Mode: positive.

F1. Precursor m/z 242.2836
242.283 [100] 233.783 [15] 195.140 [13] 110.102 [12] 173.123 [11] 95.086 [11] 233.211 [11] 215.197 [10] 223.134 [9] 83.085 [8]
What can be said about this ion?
Best ion formula, uncertain: C16H36N+. Retention 476 s.

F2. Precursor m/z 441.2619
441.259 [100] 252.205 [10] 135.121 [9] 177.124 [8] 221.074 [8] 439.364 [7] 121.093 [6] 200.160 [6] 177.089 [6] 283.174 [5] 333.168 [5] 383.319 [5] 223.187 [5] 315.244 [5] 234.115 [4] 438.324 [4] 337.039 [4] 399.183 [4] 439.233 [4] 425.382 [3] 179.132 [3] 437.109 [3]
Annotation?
Best ion formula, uncertain: C27H37O5+. A better scan would help confirm this. Retention 476 s.

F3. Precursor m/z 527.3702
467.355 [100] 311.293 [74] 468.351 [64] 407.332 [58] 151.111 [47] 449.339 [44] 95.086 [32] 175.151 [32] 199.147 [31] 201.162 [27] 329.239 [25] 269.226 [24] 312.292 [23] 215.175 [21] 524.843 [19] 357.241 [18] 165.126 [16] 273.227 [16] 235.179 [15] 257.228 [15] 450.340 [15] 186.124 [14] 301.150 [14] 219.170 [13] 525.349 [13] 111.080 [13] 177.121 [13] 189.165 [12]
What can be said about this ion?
Best ion formula, uncertain: C33H51O5+. Retention 477 s.

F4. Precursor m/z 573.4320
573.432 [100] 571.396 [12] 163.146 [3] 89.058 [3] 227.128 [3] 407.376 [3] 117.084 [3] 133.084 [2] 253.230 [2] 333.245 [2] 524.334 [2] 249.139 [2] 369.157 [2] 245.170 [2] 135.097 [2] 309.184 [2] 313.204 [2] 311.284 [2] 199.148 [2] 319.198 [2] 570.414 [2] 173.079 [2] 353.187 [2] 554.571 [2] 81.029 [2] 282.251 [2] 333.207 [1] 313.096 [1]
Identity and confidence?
Ion formula C30H62NaO8+; adduct and structure open. Another ion of the same compound would help confirm this. Retention 479 s.

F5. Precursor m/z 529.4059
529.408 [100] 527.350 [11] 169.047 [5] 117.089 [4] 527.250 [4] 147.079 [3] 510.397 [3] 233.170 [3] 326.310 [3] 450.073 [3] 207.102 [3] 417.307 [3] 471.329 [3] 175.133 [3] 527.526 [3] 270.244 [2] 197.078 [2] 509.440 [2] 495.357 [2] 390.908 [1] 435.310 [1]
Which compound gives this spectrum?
Ion formula C28H58NaO7+; adduct and structure open. Another ion of the same compound would help confirm this. Retention 481 s.

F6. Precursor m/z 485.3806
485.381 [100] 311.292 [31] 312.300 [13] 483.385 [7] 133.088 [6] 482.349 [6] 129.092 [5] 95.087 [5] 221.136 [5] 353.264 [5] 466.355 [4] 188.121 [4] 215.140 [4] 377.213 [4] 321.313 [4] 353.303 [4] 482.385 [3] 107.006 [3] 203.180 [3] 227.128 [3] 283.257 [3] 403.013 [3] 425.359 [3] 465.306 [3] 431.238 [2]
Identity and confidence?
Ion C26H54NaO6+, likely [M+Na]+ of C26H54O6; structure open. Another ion of the same compound would help confirm this. Confidence 0.78. Retention 481 s.
Annotated peaks: 485.381 precursor; 425.359 C24H50NaO4+ loss of C2H4O2; 353.303 C20H42NaO3+; 353.264 C19H38NaO4+; 321.313 C20H42NaO+; 311.292 C20H39O2+; 203.180 C15H23+; 129.092 C7H13O2+

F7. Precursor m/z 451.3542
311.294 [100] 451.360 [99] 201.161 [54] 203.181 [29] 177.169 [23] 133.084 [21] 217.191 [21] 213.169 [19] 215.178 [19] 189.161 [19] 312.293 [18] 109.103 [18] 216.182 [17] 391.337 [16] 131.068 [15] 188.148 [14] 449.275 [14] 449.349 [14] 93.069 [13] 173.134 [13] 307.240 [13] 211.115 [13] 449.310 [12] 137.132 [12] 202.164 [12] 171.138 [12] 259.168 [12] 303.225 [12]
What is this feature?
Ion formula C31H47O2+; adduct and structure open. A better scan would help confirm this. Some main peaks are unassigned, so the spectrum may be mixed. Retention 483 s.

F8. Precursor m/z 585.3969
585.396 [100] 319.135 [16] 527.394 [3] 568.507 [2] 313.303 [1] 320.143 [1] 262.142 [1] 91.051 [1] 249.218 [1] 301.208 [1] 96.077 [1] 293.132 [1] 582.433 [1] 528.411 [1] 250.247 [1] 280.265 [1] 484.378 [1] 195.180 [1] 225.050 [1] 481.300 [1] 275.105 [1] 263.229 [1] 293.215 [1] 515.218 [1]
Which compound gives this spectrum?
[M+Na]+ of C30H58O9; a weak lead is CCCCCCCCCCCCCCCCCC(=O)OCCOCCOCCOCCOCCOCC(=O)O or something close to it. A better scan would help confirm this. Confidence 0.64. Retention 488 s.
Annotated peaks: 585.396 precursor; 319.135 C12H24NaO8+; 249.218 C15H30NaO+
Ranked candidates for C30H58O9 [M+Na]+: 0.64 CCCCCCCCCCCCCCCCCC(=O)OCCOCCOCCOCCOCCOCC(=O)O; 0.36 not listed

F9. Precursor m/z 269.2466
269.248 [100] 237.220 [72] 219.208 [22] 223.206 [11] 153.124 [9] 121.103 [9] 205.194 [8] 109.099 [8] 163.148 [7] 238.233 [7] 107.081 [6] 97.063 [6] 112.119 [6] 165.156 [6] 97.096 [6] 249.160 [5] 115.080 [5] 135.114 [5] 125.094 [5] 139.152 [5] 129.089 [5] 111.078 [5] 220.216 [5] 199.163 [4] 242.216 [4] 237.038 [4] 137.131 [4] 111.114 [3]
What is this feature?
A weak lead: FA 16:1 methyl ester, C17H32O2, [M+H]+. A better scan would help confirm this. Confidence 0.54. Retention 489 s.
Annotated peaks: 269.248 precursor; 237.220 C16H29O+ loss of CH4O; 223.206 C15H27O+ loss of C2H6O; 205.194 C15H25+ loss of C2H8O2; 137.131 C10H17+

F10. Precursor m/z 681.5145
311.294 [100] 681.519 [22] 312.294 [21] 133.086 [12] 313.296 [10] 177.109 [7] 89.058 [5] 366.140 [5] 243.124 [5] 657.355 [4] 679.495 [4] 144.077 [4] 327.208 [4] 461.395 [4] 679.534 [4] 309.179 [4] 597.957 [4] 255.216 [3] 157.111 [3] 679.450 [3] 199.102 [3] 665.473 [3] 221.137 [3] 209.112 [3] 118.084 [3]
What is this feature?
Ion C36H73O11+, likely [M+H]+ of C36H72O11; structure open. Confidence 0.80. Retention 491 s.
Annotated peaks: 681.519 precursor; 311.294 C20H39O2+; 243.124 C12H19O5+; 133.086 C6H13O3+; 89.058 C4H9O2+
Ranked candidates for C36H72O11 [M+H]+: 0.32 CCCCCCCCCCCCCCCCCC(=O)OCCOCCOCCOCCOCCOCCOCCOCCOCCO; 0.68 not listed

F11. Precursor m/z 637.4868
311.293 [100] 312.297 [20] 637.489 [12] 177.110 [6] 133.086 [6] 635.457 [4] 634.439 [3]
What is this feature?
Ion C34H69O10+, likely [M+H]+ of C34H68O10; structure open. A better scan would help confirm this. Confidence 0.70. Retention 492 s.
Annotated peaks: 637.489 precursor; 311.293 C20H39O2+
Ranked candidates for C34H68O10 [M+H]+: 0.24 CCCCCCCCCCCCCCCCCC(=O)OCCOCCOCCOCCOCCOCCOCCOCCO; 0.76 not listed

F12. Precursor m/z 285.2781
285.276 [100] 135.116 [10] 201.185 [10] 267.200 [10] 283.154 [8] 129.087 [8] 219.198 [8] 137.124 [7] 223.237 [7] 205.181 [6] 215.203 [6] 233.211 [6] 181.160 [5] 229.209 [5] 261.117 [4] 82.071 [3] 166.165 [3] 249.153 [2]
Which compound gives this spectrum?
Ion C18H37O2+, likely [M+H]+ of C18H36O2; structure open. Retention 493 s.

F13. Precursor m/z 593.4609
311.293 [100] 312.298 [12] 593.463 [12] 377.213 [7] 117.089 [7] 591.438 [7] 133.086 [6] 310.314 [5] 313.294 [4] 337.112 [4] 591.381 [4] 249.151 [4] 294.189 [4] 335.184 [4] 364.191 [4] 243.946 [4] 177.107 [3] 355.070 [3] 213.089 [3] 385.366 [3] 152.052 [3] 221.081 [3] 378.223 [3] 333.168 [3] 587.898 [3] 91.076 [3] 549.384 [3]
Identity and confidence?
Best ion formula, uncertain: C32H65O9+. Confidence 0.80. Retention 494 s.
Annotated peaks: 593.463 precursor; 311.293 C20H39O2+

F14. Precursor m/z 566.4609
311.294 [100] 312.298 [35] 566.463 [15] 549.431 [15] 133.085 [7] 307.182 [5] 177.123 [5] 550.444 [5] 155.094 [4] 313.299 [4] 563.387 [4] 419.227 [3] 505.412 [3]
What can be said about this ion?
[M+NH4]+ of C30H60O8; a weak lead is CCCCCCCCCCCCCCCCCC(=O)OCCOCCOCCOCCOCCOCCO or something close to it. Confidence 0.68. Retention 494 s.
Annotated peaks: 566.463 precursor; 549.431 C30H61O8+ loss of NH3; 311.294 C20H39O2+
Ranked candidates for C30H60O8 [M+NH4]+: 0.68 CCCCCCCCCCCCCCCCCC(=O)OCCOCCOCCOCCOCCOCCO; 0.32 not listed

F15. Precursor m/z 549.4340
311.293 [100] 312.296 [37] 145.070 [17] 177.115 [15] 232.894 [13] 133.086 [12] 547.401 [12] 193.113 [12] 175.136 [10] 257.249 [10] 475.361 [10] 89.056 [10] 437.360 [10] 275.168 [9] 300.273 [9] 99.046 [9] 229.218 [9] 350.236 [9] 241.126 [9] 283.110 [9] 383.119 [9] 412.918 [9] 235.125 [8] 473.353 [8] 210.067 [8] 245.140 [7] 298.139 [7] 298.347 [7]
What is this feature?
Ion C30H61O8+, likely [M+H]+ of C30H60O8; structure open. Confidence 0.82. Retention 495 s.
Annotated peaks: 475.361 C26H51O7+ loss of C4H10O; 437.360 C27H49O4+; 311.293 C20H39O2+; 257.249 C16H33O2+; 245.140 C12H21O5+; 241.126 C9H21O7+
Ranked candidates for C30H60O8 [M+H]+: 0.32 CCCCCCCCCCCCCCCCCC(=O)OCCOCCOCCOCCOCCOCCO; 0.68 not listed

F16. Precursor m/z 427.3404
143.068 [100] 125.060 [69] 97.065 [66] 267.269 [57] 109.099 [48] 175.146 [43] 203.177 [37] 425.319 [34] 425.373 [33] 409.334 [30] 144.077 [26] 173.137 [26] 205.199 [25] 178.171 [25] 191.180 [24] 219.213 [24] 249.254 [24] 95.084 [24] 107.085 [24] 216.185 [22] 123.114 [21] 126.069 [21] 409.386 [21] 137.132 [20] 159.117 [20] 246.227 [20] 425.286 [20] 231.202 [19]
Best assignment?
Small ions: 159.117 C12H15+, 137.132 C10H17+, 125.060 C7H9O2+. No formula scored well. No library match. Retention 496 s.

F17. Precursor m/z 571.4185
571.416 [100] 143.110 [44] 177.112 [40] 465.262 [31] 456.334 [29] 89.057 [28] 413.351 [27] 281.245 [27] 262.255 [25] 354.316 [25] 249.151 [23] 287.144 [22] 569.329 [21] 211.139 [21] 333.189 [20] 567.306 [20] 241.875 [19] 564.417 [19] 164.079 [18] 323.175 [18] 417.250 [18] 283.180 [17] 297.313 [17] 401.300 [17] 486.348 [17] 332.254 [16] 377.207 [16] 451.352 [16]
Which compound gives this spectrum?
Best ion formula, uncertain: C30H60NaO8+. Another ion of the same compound would help confirm this. Retention 496 s.

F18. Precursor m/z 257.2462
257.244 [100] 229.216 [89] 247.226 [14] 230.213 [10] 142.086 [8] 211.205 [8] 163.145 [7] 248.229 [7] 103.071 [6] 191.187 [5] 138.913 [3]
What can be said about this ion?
Precursor loses C2H4 to 229.216. Formula candidates: C16H33O2+, score 0.13. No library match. Retention 497 s.

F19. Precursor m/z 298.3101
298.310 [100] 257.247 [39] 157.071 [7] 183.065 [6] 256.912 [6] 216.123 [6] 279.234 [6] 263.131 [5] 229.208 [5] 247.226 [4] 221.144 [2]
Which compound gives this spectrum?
Best ion formula, uncertain: C19H40NO+. Retention 497 s.

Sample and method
Sample origin: Homo sapiens
Mass spectrometer: maXis
Preparation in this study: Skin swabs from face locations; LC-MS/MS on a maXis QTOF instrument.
Material: facial skin swab
Treatment: Colgate facial cleanser
Time: day 1, 0 hours after first use
Data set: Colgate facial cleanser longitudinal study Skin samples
